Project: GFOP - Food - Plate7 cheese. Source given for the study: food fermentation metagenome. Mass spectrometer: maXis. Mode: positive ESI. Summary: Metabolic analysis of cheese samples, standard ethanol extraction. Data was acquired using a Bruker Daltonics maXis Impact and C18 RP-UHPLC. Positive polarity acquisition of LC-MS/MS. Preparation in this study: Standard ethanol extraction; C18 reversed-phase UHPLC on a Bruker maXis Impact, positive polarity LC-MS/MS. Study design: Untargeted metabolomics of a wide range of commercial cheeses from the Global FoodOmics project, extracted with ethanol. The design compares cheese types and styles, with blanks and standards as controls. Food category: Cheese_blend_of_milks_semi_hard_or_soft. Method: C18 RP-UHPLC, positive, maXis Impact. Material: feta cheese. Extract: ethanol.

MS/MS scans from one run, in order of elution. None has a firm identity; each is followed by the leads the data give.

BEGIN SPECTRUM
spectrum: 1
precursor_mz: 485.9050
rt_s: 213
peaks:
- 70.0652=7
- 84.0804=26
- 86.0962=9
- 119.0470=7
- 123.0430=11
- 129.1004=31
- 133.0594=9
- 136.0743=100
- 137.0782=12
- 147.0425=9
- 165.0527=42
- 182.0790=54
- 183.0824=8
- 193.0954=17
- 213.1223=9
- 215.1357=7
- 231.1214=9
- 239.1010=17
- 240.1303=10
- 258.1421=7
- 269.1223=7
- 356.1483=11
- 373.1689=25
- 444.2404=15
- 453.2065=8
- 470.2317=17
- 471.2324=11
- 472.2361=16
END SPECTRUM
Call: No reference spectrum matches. No confident formula. By mass alone: 86.0962 C5H12N+, 84.0804 C5H10N+, 70.0652 C4H8N+. Possible markers: 84.0804 (lysine or pipecolate immonium).

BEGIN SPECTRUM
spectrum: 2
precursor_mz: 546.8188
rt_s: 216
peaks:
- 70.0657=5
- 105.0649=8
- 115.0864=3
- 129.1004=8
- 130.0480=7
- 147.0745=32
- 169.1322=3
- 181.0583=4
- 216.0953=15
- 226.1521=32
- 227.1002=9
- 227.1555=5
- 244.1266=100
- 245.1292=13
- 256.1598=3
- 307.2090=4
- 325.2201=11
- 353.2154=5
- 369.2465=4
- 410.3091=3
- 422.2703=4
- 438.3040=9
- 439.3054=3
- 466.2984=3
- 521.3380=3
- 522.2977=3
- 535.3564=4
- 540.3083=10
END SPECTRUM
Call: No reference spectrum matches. No confident formula. By mass alone: 105.0649 C3H9N2O2+, 70.0657 C4H8N+.

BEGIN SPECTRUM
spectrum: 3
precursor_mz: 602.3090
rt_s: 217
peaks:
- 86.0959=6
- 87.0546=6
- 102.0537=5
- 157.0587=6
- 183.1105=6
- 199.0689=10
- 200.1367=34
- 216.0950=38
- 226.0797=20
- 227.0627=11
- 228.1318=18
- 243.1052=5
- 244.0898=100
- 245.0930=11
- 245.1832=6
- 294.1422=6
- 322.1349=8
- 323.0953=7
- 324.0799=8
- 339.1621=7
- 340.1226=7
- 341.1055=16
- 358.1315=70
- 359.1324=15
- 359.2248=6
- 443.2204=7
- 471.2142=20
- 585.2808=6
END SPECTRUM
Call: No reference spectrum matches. No confident formula. By mass alone: 87.0546 C3H7N2O+, 86.0959 C5H12N+.

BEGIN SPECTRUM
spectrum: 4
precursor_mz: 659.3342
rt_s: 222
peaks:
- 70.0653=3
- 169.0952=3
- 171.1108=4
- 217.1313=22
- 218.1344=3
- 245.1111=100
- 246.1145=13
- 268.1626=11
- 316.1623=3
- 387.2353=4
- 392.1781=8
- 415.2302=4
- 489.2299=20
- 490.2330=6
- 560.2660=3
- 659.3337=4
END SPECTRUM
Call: Likely CC(NC(=O)C(N)C(C)C)C(=O)N1CCCC1C(=O)NC(Cc1ccccc1)C(=O)N1CCCC1C(=O)NC(CCC(=O)O)C(=O)O or a close isomer (C32H46N6O9, [M+H]+). Confidence 0.80.
Candidates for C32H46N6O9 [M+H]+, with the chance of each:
0.80 CC(NC(=O)C(N)C(C)C)C(=O)N1CCCC1C(=O)NC(Cc1ccccc1)C(=O)N1CCCC1C(=O)NC(CCC(=O)O)C(=O)O
0.20 none of these
Peak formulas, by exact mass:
245.1111 = C8H15N5O4+•
489.2299 = C19H33N6O9+
659.3337 = precursor

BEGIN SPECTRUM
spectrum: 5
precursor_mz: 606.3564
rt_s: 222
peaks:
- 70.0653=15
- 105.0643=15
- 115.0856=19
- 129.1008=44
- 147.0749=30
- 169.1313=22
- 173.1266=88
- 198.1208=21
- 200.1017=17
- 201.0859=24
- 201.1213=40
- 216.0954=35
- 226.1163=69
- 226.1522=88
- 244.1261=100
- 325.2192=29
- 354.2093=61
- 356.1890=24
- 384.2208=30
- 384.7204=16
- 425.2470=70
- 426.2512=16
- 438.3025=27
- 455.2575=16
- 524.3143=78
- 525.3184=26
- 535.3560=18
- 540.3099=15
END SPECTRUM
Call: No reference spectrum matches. No confident formula. By mass alone: 115.0856 C5H11N2O+, 70.0653 C4H8N+.

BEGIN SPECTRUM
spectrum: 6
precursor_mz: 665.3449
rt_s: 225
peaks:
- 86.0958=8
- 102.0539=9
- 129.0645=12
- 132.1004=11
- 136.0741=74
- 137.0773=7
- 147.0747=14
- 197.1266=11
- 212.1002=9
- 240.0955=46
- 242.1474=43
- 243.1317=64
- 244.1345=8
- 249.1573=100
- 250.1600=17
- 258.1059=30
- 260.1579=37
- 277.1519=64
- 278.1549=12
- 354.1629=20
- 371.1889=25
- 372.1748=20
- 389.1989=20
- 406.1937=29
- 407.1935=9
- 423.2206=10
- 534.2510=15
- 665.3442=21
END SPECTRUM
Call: Likely formula C31H48N6O10 ([M+H]+, ion C31H49N6O10+). Confidence 0.86.
Peak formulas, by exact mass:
86.0958 = C5H12N+
102.0539 = C4H8NO2+
136.0741 = C6H8N4+•
197.1266 = C8H15N5O+•
242.1474 = C9H18N6O2+•
243.1317 = C9H17N5O3+•
372.1748 = C16H26N3O7+
389.1989 = C11H29N6O9+
665.3442 = precursor

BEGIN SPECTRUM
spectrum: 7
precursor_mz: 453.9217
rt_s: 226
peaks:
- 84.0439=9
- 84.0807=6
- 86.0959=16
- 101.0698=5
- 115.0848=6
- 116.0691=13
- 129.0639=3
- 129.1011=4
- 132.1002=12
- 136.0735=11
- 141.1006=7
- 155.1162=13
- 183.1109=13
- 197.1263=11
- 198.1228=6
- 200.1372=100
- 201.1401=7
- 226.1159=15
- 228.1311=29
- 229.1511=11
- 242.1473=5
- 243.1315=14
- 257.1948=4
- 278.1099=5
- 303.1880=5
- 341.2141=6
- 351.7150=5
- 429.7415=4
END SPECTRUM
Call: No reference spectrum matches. No confident formula. By mass alone: 86.0959 C5H12N+, 84.0807 C5H10N+, 84.0439 C4H6NO+. Possible markers: 86.0959 (leucine or isoleucine immonium).

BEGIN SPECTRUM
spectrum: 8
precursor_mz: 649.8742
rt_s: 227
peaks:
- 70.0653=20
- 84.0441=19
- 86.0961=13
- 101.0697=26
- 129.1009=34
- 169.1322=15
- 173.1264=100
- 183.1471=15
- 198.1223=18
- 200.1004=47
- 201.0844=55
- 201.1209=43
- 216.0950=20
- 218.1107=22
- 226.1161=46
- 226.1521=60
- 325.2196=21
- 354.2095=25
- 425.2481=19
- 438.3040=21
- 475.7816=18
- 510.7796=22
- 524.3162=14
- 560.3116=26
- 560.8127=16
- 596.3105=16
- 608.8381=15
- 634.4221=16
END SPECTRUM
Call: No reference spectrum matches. No confident formula. By mass alone: 86.0961 C5H12N+, 84.0441 C4H6NO+, 70.0653 C4H8N+. Possible markers: 84.0441 (glutamate or glutamine fragment), 70.0653 (proline immonium).
